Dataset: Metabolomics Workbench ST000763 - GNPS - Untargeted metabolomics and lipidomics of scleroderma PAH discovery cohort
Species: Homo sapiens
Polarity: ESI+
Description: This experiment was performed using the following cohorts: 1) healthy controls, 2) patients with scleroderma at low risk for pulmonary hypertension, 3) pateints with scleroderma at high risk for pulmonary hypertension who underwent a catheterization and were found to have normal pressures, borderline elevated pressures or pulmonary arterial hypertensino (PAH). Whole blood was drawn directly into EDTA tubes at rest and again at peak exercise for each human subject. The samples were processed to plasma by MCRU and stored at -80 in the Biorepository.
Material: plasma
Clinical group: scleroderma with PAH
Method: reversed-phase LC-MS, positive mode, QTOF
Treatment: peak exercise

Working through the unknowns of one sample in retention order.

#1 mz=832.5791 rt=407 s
146.9814/1 <C2H5NaO4P+>
184.0728/1
627.5385/1
649.5133/12
773.5068/14 <C43H75NaO8P+>
810.5989/1
811.5994/1
832.5814/100 <C46H84NNaO8P+ (precursor)>
ID: Ion C46H84NNaO8P+, likely [M+Na]+ of C46H84NO8P; structure open. (p = 0.80)

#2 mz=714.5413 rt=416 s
263.2294/1
280.2983/2
293.2845/1
306.2739/1
337.2727/43 <C21H37O3+>
339.2807/1
378.2751/21 <C19H41NO4P+>
452.3175/1
460.2809/3 <C23H43NO6P+>
551.5089/1
573.5208/12 <C38H69O3+>
696.5377/3
712.2672/1
714.5433/100 <C40H77NO7P+ (precursor)>
ID: Ion formula probably C40H77NO7P+.

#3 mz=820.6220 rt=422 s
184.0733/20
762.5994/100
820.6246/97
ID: Ion formula probably C48H87NO7P+. This scan alone may not settle the call.

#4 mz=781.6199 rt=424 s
492.3433/1
598.5533/11
722.5446/24 <C40H78NNaO6P+>
781.6182/100 <C43H87N2NaO6P+ (precursor)>
ID: Ion C43H87N2NaO6P+, likely [M+Na]+ of C43H87N2O6P; structure open. Class: Sphingolipids. (p = 0.96)

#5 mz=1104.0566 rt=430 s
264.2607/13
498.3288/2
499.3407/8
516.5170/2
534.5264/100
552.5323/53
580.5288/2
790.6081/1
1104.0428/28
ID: Ion formula probably C70H139N2O6+. Much of the strong signal is not assigned to this ion.

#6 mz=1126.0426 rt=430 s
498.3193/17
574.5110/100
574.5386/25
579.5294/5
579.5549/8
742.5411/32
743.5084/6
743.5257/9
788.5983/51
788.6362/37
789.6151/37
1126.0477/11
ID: Ion formula probably C70H138N2NaO6+. This ion alone may not settle the call. Much of the strong signal is not assigned to this ion.

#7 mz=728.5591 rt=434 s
263.2361/2
294.3153/5 <C20H40N+>
307.2997/6 <C21H39O+>
337.2731/97 <C21H37O3+>
339.2884/4 <C21H39O3+>
390.2756/2
392.2919/72 <C20H43NO4P+>
460.2817/10 <C23H43NO6P+>
466.3265/3
569.5255/2
587.5383/43 <C39H71O3+>
710.5454/6 <C41H77NO6P+>
726.2352/2
728.5551/100 <C41H79NO7P+ (precursor)>
ID: Tentatively the lipid PE O-36:3 (C41H78NO7P, [M+H]+). (p = 0.52)

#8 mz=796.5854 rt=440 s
184.0725/19 <C5H15NO4P+>
612.5657/8
613.5703/49 <C38H78O3P+>
655.5642/83 <C43H75O4+>
736.5604/9 <C43H79NO6P+>
737.5620/100
ID: Ion formula probably C45H83NO8P+. Class: Glycerophospholipids. (p = 0.87)

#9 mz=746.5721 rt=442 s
184.0731/18 <C5H15NO4P+>
605.5486/100 <C39H73O4+>
ID: Ion formula C41H81NO8P+; adduct and structure open. Class: Glycerophospholipids. (p = 1.00)

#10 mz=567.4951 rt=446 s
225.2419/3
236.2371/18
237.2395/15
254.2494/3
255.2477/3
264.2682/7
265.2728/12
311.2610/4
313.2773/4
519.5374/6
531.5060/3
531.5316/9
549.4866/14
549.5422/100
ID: Ion formula C35H67O5+; adduct and structure open. This scan alone may not settle the call. Much of the strong signal is not assigned to this ion.

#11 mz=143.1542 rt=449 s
59.0629/11
60.0472/1
84.0811/7 <C5H10N+>
101.0702/1
101.1080/16 <C5H13N2+>
102.0928/4
125.1048/1
143.1542/100 <C8H19N2+ (precursor)>
ID: Ion C8H19N2+, likely [M+H]+ of C8H18N2; structure open. Class: Organonitrogen compounds. (p = 0.87).
Ranked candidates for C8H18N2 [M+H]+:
N,N'-di(propan-2-yl)ethene-1,2-diamine, CC(C)NC=CNC(C)C: 6%
N,N'-di(propan-2-yl)ethanimidamide, CC(=NC(C)C)NC(C)C: 6%
none of these: 88%

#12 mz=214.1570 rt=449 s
77.0447/4
84.0815/8 <C5H10N+>
85.0406/22 <C3H5N2O+>
95.0836/3
113.0348/36 <C4H5N2O2+>
127.0879/42
130.0843/4
155.0821/49 <C7H11N2O2+>
171.1151/3
172.1065/5
172.1441/5 <C8H18N3O+>
172.9836/13
197.1274/74 <C10H17N2O2+>
214.1545/100 <C10H20N3O2+ (precursor)>
ID: Ion C10H20N3O2+, likely [M+H]+ of C10H19N3O2; structure open. (p = 0.81)

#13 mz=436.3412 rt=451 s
57.0779/2
88.1126/14
102.1254/2
113.1355/6
149.0233/56 <C8H5O3+>
167.0366/13
279.1557/11
293.1774/4
349.2350/2
353.1943/7
391.2857/64 <C24H39O4+>
419.3084/4
419.3701/7
436.3405/100 <C26H46NO4+ (precursor)>
ID: Ion formula C26H46NO4+; adduct and structure open. Class: Benzene and substituted derivatives. This scan alone may not settle the call. (p = 0.94)

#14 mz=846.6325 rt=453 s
184.0734/5
184.1428/1
184.1815/1
185.0749/1
641.5778/1
661.6160/3
663.5693/2
684.6381/1
759.5836/1
787.5567/12 <C45H81NaO7P+>
787.6652/1
788.6177/2
788.6692/16
846.6320/100 <C48H90NNaO7P+ (precursor)>
ID: Ion formula probably C48H90NNaO7P+. Class: Glycerophospholipids. This scan alone may not settle the call. (p = 0.87)

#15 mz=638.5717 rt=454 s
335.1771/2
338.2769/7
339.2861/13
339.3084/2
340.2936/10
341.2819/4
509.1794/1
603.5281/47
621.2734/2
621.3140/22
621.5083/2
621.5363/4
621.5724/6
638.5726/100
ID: Ion formula C39H76NO5+; adduct and structure open. This scan alone may not settle the call.

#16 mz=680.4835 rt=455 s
383.1386/1
439.2034/4 <C26H32O4P+>
495.2654/18 <C30H40O4P+>
551.3277/24 <C34H48O4P+>
607.3892/37 <C38H56O4P+>
663.4515/100 <C42H64O4P+>
680.4788/15 <C42H67NO4P+ (precursor)>
ID: [M+NH4]+ of C42H63O4P, probably Tris(2,4-di-tert-butylphenyl)phosphate, CC(C)(C)c1ccc(OP(=O)(Oc2ccc(C(C)(C)C)cc2C(C)(C)C)Oc2ccc(C(C)(C)C)cc2C(C)(C)C)c(C(C)(C)C)c1. Class: Organic phosphoric acids and derivatives. (p = 0.73).
Ranked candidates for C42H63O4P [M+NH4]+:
Tris(2,4-di-tert-butylphenyl)phosphate, CC(C)(C)c1ccc(OP(=O)(Oc2ccc(C(C)(C)C)cc2C(C)(C)C)Oc2ccc(C(C)(C)C)cc2C(C)(C)C)c(C(C)(C)C)c1: 73%
tris(3,5-ditert-butylphenyl) phosphate, CC(C)(C)c1cc(OP(=O)(Oc2cc(C(C)(C)C)cc(C(C)(C)C)c2)Oc2cc(C(C)(C)C)cc(C(C)(C)C)c2)cc(C(C)(C)C)c1: 4%
none of these: 23%

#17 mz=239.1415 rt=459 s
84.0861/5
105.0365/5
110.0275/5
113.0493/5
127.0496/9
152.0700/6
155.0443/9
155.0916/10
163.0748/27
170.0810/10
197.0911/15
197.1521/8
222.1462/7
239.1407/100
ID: No formula scored well. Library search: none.

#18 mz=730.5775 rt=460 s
184.0743/1
265.2531/1
294.3133/1
307.2993/2 <C21H39O+>
311.2590/1
313.2762/1
339.2898/34 <C21H39O3+>
392.2922/19 <C20H43NO4P+>
420.3280/1
462.3013/2
466.3372/1
589.5536/10 <C39H73O3+>
712.5665/1
730.5746/100 <C41H81NO7P+ (precursor)>
ID: Tentatively the lipid PE O-36:2 (C41H80NO7P, [M+H]+). (p = 0.55)

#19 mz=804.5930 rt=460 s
184.0730/4 <C5H15NO4P+>
385.2737/10
413.2666/13
414.2703/14
420.3257/5
621.4701/1
621.4960/1
642.6241/1
663.5761/3
745.4825/1
788.6736/1
804.5848/100 <C47H83NO7P+ (precursor)>
ID: Ion formula probably C47H83NO7P+. This scan alone may not settle the call. (p = 0.75)

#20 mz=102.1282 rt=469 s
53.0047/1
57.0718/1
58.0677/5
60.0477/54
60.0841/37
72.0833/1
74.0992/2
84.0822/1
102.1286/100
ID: Ion formula probably C6H16N+.

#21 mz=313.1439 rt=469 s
88.1155/8
91.0553/81 <C7H7+>
121.0299/5
142.0843/3
149.0230/100 <C8H5O3+>
205.0834/31
212.1428/3
239.0724/4
239.2354/4
254.1596/4
271.1761/5
296.1500/3
296.1925/4
313.1413/38 <C19H21O4+ (precursor)>
ID: [M+H]+ of C19H20O4; probably Benzyl butyl phthalate, CCCCOC(=O)c1ccccc1C(=O)OCc1ccccc1 or a near isomer. Class: Benzene and substituted derivatives. This scan alone may not settle the call. (p = 0.80).
Ranked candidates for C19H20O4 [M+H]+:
Benzyl butyl phthalate, CCCCOC(=O)c1ccccc1C(=O)OCc1ccccc1: 80%
none of these: 20%

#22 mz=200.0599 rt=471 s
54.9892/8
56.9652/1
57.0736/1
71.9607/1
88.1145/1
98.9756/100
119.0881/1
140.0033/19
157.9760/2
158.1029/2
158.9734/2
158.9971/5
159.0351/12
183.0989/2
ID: Probably not a sample metabolite as such: calcium adduct ion, CaC7H14NO3+. (p = 0.58)

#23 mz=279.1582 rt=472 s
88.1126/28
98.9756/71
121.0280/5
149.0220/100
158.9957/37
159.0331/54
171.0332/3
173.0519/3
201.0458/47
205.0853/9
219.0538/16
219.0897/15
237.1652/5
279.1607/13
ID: Probably not a sample metabolite as such: calcium adduct ion, CaC10H27N2O4+. (p = 0.73)

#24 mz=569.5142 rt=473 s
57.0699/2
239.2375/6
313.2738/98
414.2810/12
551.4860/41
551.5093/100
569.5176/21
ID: Ion formula C35H69O5+; adduct and structure open. This ion alone may not settle the call.

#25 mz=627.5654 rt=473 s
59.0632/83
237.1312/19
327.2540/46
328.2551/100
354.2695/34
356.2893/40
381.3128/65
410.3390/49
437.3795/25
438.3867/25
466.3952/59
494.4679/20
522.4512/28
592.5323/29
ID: Ion formula C37H75N2O5+; adduct and structure open. This ion alone may not settle the call.

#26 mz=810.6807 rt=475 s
184.0734/13 <C9H12O4+•>
264.2686/17 <C18H34N+>
282.2816/2
600.6070/2
612.6132/9
627.5403/2
627.5818/2
630.6196/39 <C42H80NO2+>
648.6299/5 <C42H82NO3+>
669.6210/3
751.5742/9
792.6707/100 <C48H90NO7+>
793.6317/5
810.6690/98
ID: Tentatively the lipid HexCer 42:2;O2 (C48H91NO8, [M+H]+). (p = 0.55)

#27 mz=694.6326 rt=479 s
100.1126/3
253.2511/1
407.2560/2
577.5729/2
579.5340/100 <C37H71O4+>
634.4748/1
677.5020/1
694.6308/12 <C43H84NO5+ (precursor)>
ID: Ion formula probably C43H84NO5+. (p = 0.70)

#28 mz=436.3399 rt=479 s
88.1148/8
89.1161/2
102.1290/4
113.1323/5 <C8H17+>
127.1517/4
149.0224/43 <C8H5O3+>
167.0310/10
261.1433/5
279.1569/17
293.1729/2
309.1970/3
391.2853/68 <C24H39O4+>
419.3176/6 <C26H43O4+>
436.3411/100 <C26H46NO4+ (precursor)>
ID: Ion C26H46NO4+, likely [M+NH4]+ of C26H42O4; structure open. This scan alone may not settle the call. (p = 0.71)

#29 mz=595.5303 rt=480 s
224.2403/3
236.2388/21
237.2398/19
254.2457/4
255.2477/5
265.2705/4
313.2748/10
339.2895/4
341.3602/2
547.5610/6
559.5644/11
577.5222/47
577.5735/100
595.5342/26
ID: Ion formula probably C37H71O5+. Much of the strong signal is not assigned to this ion.
